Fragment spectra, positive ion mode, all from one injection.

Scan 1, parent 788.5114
120.9659[12]
145.9976[2]
164.0081[38] C2H8NNaO4P+
184.0730[49]
185.0767[12]
186.0775[11]
187.0806[2]
339.2888[5] C21H39O3+
441.2375[2]
459.2479[1]
463.2215[3]
603.5339[15] C39H71O4+ loss of C4H5NNaO4P
625.5181[19] C41H69O4+ loss of C2H7NNaO4P
647.4999[100]
648.5066[2]
665.5095[3]
690.4594[3]
729.4804[2]
745.4771[32] C41H71NaO8P+ loss of C2H5N
788.5176[14] C43H76NNaO8P+ precursor
Annotation: Best ion formula, uncertain: C43H76NNaO8P+. Class: Glycerophospholipids. (p = 0.84). It comes off at 54.3 min.

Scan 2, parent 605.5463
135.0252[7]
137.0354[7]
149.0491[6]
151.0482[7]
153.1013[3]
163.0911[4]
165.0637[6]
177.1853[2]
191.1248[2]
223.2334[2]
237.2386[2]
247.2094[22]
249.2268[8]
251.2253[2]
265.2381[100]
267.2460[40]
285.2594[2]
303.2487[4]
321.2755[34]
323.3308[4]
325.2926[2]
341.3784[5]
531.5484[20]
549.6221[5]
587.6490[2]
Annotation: Best ion formula, uncertain: C39H73O4+. This scan alone may not settle the call. It comes off at 53.7 min.

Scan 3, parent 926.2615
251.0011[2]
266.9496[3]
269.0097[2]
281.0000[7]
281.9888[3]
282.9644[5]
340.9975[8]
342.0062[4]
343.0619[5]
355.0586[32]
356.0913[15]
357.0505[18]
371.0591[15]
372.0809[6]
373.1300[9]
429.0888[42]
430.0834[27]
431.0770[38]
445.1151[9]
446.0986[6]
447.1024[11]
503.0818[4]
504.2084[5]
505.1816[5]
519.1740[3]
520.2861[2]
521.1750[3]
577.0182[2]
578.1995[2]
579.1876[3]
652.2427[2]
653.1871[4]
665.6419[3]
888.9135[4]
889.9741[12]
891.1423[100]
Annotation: Likely siloxane background ion. This scan alone may not settle the call. (p = 0.91). It comes off at 54.4 min.

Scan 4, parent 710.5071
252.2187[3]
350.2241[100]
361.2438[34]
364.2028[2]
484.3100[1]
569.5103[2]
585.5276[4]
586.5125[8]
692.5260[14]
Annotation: Ion formula C40H73NO7P+; adduct and structure open. Class: Glycerophospholipids. This scan alone may not settle the call. (p = 0.97). It comes off at 53.9 min.

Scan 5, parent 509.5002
253.2638[27] C16H33N2+
254.2475[98] C16H32NO+
255.2513[1]
271.2743[49] C16H35N2O+
281.2951[28] C18H37N2+
282.2786[100] C18H36NO+
283.2814[2]
299.3053[49] C18H39N2O+
491.4929[2]
509.5042[5] C32H65N2O2+ precursor
Annotation: Likely N-[2-(tetradecanoylamino)ethyl]hexadecanamide, CCCCCCCCCCCCCCCC(=O)NCCNC(=O)CCCCCCCCCCCCC or a close isomer (C32H64N2O2, [M+H]+). Class: Fatty Acyls. (p = 0.79). It comes off at 54.3 min.
Structure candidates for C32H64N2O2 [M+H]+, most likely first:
  N-[2-(tetradecanoylamino)ethyl]hexadecanamide, CCCCCCCCCCCCCCCC(=O)NCCNC(=O)CCCCCCCCCCCCC (0.79)
  not listed (0.21)

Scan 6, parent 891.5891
317.1440[2]
411.3186[1]
506.1388[2]
552.5100[2]
583.3851[15]
601.3010[2]
605.6550[2]
607.3452[15] C26H56O13P+
608.4535[1]
609.5844[1]
612.0222[1]
629.5930[1]
631.6153[100]
690.6539[2]
692.5492[2]
706.7117[6]
708.1085[4]
709.5443[3]
740.7532[1]
759.9871[2]
790.7193[1]
806.6146[7]
808.4358[3]
809.6730[10]
828.1560[1]
831.7794[2]
832.5037[5]
833.6669[9]
835.6765[2]
847.7793[2]
855.8642[4]
856.7911[2]
861.7003[2]
871.2057[3]
873.7524[16]
874.6603[2]
Annotation: Tentatively the lipid PI 38:2 (C47H87O13P, [M+H]+). Another ion of the same compound would help confirm this. (p = 0.61). It comes off at 53.8 min.

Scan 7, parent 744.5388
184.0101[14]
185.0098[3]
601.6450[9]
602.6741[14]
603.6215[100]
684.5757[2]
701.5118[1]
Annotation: Best ion formula, uncertain: C41H77NO8P+. The selected precursor is its M+2 isotope peak. It comes off at 54.5 min.

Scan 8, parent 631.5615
91.0537[3]
93.0694[6] C7H9+
95.0850[48] C7H11+
97.0643[8] C6H9O+
97.1006[17] C7H13+
105.0693[4]
107.0850[7] C8H11+
109.1007[33] C8H13+
111.1163[9] C8H15+
119.0851[6] C9H11+
121.1007[13] C9H13+
123.1164[19] C9H15+
125.1321[2]
133.1007[8] C10H13+
135.1164[9] C10H15+
137.1321[8] C10H17+
147.1165[6] C11H15+
149.1320[4]
151.1478[4] C11H19+
161.1321[12] C12H17+
165.1635[2]
175.1478[7] C13H19+
177.1631[2]
179.1790[2]
189.1631[2]
191.1794[5] C14H23+
207.2101[3]
249.2567[2]
267.2675[8] C18H35O+
273.2570[11] C20H33+
285.2788[3]
291.2663[3]
339.2880[3]
341.3038[100] C21H41O3+
395.3145[11] C24H43O4+
631.5643[78] C41H75O4+ precursor
Annotation: Likely formula C41H76O5 ([M+H-H2O]+, ion C41H75O4+). Class: Glycerolipids. (p = 0.91). It comes off at 54.6 min.

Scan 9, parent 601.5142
91.0536[12] C7H7+
93.0694[33] C7H9+
95.0850[100] C7H11+
97.0643[5] C6H9O+
97.1006[26] C7H13+
99.0798[3]
105.0445[2]
105.0694[9] C8H9+
107.0851[29] C8H11+
109.1007[56] C8H13+
111.0799[6] C7H11O+
111.1163[11] C8H15+
113.0956[2]
119.0851[11] C9H11+
121.1008[47] C9H13+
123.1164[29] C9H15+
125.0957[3]
127.1115[2]
133.1008[16] C10H13+
135.1164[41] C10H15+
137.1321[10] C10H17+
147.1165[9] C11H15+
149.1321[20] C11H17+
151.1476[5] C11H19+
153.1269[6] C10H17O+
161.1320[9] C12H17+
163.1477[9] C12H19+
165.1635[3]
167.1424[2]
175.1478[7] C13H19+
177.1629[3]
245.2256[2]
247.2412[5] C18H31+
263.2361[6] C18H31O+
265.2516[7] C18H33O+
601.5170[9] C39H69O4+ precursor
Annotation: Likely formula C39H70O5 ([M+H-H2O]+, ion C39H69O4+). (p = 0.83). It comes off at 54.4 min.

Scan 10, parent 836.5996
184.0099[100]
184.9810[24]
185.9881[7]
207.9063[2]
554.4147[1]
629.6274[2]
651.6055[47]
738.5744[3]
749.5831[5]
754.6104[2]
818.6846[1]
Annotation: Best ion formula, uncertain: C48H85NO8P+. The selected precursor is its M+2 isotope peak. It comes off at 53.7 min.

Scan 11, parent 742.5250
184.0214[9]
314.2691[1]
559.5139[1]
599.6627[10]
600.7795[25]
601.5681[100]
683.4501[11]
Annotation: Ion formula C41H75NO8P+; adduct and structure open. The selected precursor is its M+2 isotope peak. It comes off at 53.7 min.

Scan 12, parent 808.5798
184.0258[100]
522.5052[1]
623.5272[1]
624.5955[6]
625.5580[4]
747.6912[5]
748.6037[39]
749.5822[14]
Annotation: Best ion formula, uncertain: C46H83NO8P+. This scan alone may not settle the call. It comes off at 53.9 min.

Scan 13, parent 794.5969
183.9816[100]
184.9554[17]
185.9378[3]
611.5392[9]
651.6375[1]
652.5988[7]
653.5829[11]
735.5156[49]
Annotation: Best ion formula, uncertain: C46H85NO7P+. This scan alone may not settle the call. Some main peaks are unassigned, so the spectrum may be mixed. It comes off at 54.6 min.

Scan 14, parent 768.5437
95.0852[3]
97.1008[1]
109.1009[2]
119.0854[1]
121.1010[2]
123.1164[1]
124.9996[1]
135.1166[1]
146.9816[100] C2H5NaO4P+
184.0730[43]
185.0769[2]
239.2365[2]
251.2366[2]
265.2523[1]
339.2892[2]
340.2923[3]
341.2949[2]
441.2371[2]
453.2369[3]
467.2542[2]
563.5024[48] C36H67O4+
564.5060[7]
585.4844[68]
586.4879[10]
625.5186[1]
626.5216[2]
627.5251[15]
670.4741[3]
709.4764[19] C38H71NaO8P+ loss of C3H9N
710.4802[3]
768.5513[6] C41H80NNaO8P+ precursor
Annotation: Best ion formula, uncertain: C41H80NNaO8P+. Class: Glycerophospholipids. (p = 0.74). It comes off at 54.0 min.

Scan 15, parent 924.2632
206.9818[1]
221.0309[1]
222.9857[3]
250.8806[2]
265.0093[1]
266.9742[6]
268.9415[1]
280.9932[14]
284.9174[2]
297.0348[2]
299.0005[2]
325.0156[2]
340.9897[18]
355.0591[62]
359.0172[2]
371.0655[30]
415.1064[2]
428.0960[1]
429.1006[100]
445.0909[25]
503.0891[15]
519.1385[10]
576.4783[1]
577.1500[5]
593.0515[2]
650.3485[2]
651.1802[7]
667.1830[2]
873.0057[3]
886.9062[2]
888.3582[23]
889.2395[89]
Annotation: Likely siloxane background ion. This scan alone may not settle the call. (p = 0.93). It comes off at 54.4 min.

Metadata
Source: Homo sapiens
MS platform: LTQ Orbitrap Velos
Study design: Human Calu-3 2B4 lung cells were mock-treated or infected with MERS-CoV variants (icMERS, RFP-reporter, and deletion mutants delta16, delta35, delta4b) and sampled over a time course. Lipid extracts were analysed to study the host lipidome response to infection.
Sample: treatment: MERS-CoV delta35 mutant infection; time: 3 hours; material: Calu-3 2B4 cells; method: lipidomics, positive mode
Title: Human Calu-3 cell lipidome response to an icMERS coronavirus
